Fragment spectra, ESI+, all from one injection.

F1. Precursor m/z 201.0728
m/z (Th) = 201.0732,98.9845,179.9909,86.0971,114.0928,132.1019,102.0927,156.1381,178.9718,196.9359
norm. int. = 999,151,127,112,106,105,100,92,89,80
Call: Unassigned. RT 39 s.

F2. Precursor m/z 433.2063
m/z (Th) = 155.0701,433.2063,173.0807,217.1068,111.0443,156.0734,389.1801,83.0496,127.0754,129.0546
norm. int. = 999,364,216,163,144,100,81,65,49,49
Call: [M+H]+ of C20H32O10; best candidate, uncertain: 1,4,7,14,17,20-hexaoxacyclohexacosane-8,13,21,26-tetrone, O=C1CCCCC(=O)OCCOCCOC(=O)CCCCC(=O)OCCOCCO1. Class: Carboxylic acids and derivatives. RT 40 s.
Annotated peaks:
83.0496: C5H7O+
111.0443: C6H7O2+
127.0754: C7H11O2+
129.0546: C6H9O3+
173.0807: C8H13O4+
217.1068: C10H17O5+
389.1801: C18H29O9+ (loss of C2H4O)
433.2063: C20H33O10+ (precursor)
Chance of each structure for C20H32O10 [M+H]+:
1,4,7,14,17,20-hexaoxacyclohexacosane-8,13,21,26-tetrone, O=C1CCCCC(=O)OCCOCCOC(=O)CCCCC(=O)OCCOCCO1, p=67%
none of these, p=33%

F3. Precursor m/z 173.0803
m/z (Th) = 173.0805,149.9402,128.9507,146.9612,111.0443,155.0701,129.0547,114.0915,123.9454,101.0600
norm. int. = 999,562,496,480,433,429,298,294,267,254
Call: Best ion formula, uncertain: C8H13O4+. Some main peaks are unassigned, so the spectrum may be mixed. RT 41 s.

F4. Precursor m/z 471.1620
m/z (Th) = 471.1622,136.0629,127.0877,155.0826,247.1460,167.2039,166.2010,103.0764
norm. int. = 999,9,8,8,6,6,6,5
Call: Best ion formula, uncertain: C20H32KO10+. Another ion of the same compound would help confirm this. RT 41 s.

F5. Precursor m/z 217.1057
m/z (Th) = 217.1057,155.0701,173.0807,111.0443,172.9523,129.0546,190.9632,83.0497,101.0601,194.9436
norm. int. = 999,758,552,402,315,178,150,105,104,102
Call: By mass alone: 101.0601 C5H9O2+, 83.0497 C5H7O+. RT 41 s.

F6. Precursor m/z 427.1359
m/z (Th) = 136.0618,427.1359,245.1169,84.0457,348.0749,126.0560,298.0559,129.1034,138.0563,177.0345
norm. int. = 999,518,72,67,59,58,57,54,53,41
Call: Best ion formula, uncertain: C18H28KO9+. Another ion of the same compound would help confirm this. Some main peaks are unassigned, so the spectrum may be mixed. RT 42 s.

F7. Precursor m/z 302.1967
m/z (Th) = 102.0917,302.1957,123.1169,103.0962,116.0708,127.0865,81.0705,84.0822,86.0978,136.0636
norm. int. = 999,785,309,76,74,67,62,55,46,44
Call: Likely formula C15H27NO5 ([M+H]+, ion C15H28NO5+). A better scan would help confirm this. RT 42 s.
Annotated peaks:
81.0705: C6H9+
102.0917: C5H12NO+
116.0708: C5H10NO2+
123.1169: C9H15+
302.1957: C15H28NO5+ (precursor)
Chance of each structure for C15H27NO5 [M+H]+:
CC1(C)CC(O)CC(C)(C)N1CCOC(=O)CCC(=O)O, p=42%
none of these, p=58%

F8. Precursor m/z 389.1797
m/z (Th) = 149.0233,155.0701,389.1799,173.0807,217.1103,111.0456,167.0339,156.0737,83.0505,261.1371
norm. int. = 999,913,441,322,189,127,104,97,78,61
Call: [M+H]+ of C18H28O9; best candidate, uncertain: 1,4,7,14,17-pentaoxacyclotricosane-8,13,18,23-tetrone, O=C1CCCCC(=O)OCCOC(=O)CCCCC(=O)OCCOCCO1. RT 44 s.
Annotated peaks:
149.0233: C8H5O3+
167.0339: C8H7O4+
173.0807: C8H13O4+
389.1799: C18H29O9+ (precursor)
Chance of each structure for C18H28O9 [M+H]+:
1,4,7,14,17-pentaoxacyclotricosane-8,13,18,23-tetrone, O=C1CCCCC(=O)OCCOC(=O)CCCCC(=O)OCCOCCO1, p=65%
none of these, p=35%

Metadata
Species: Homo sapiens
Mass spectrometer: Q Exactive
Preparation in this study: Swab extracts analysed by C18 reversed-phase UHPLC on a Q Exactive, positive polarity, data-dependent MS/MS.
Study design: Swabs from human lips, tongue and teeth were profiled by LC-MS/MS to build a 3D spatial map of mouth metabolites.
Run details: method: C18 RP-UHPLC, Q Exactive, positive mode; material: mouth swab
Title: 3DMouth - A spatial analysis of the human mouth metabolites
Keywords: Human, Swab, Mouth, Teeth
